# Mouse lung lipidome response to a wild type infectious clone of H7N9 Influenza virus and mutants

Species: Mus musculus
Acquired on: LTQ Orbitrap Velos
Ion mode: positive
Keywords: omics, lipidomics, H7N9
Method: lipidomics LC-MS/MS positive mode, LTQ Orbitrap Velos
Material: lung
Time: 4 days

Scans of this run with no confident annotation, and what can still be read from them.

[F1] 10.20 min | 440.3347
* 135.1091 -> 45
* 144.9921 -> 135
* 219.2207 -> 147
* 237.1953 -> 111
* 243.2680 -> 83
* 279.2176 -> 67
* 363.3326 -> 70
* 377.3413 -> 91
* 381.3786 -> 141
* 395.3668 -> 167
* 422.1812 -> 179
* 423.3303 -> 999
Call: Best ion formula, uncertain: C25H46NO5+.

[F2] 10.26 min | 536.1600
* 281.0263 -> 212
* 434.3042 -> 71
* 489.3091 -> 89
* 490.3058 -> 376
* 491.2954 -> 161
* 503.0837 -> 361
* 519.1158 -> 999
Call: Likely siloxane background ion. This scan alone may not settle the call.

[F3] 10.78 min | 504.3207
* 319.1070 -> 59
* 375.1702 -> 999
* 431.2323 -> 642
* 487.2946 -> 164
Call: Best ion formula, uncertain: C29H47NO4P+.
Chance of each structure for C29H43O4P [M+NH4]+: CC(C)(C)c1cc2c(c(C(C)(C)C)c1)OP(=O)(O)Oc1c(cc(C(C)(C)C)cc1C(C)(C)C)C2, p=39%; not listed, p=61%
Peak formulas, by exact mass: m/z 487.2946 C29H44O4P+ (loss of NH3); m/z 431.2323 C25H36O4P+ (loss of C4H11N); m/z 375.1702 C21H28O4P+; m/z 319.1070 C17H20O4P+

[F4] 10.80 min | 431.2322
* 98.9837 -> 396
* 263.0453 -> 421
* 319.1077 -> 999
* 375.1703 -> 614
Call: Formula candidates: C25H36O4P+ (score 0.40, explains 70%). Precursor loses C4H8 to 375.1703.

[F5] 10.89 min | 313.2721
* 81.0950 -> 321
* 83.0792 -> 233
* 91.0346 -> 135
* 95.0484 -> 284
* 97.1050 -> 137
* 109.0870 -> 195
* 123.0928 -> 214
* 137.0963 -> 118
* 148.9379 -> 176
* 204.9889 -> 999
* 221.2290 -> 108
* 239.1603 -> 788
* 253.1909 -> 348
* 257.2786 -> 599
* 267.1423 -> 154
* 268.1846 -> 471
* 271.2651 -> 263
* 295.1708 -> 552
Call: Best ion formula, uncertain: C19H37O3+. Some main peaks are unassigned, so the spectrum may be mixed.

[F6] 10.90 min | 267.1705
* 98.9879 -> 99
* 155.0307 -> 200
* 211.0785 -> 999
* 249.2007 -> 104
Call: Best ion formula, uncertain: C12H28O4P+. Some main peaks are unassigned, so the spectrum may be mixed.

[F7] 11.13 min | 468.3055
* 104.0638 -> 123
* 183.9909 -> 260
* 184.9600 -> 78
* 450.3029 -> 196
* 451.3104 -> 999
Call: The ion is C22H47NO7P+. This scan alone may not settle the call. Some main peaks are unassigned, so the spectrum may be mixed.

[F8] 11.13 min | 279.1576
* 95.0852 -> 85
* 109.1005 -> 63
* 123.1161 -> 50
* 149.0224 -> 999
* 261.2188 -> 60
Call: Likely formula C16H22O4 ([M+H]+, ion C16H23O4+).
Chance of each structure for C16H22O4 [M+H]+: Dibutyl phthalate, CCCCOC(=O)c1ccccc1C(=O)OCCCC, p=30%; Diisobutyl phthalate, CC(C)COC(=O)c1ccccc1C(=O)OCC(C)C, p=7%; MEHP, CCCCC(CC)COC(=O)c1ccccc1C(=O)O, p=5%; not listed, p=58%
Peak formulas, by exact mass: m/z 149.0224 C8H5O3+; m/z 123.1161 C9H15+; m/z 109.1005 C8H13+; m/z 95.0852 C7H11+
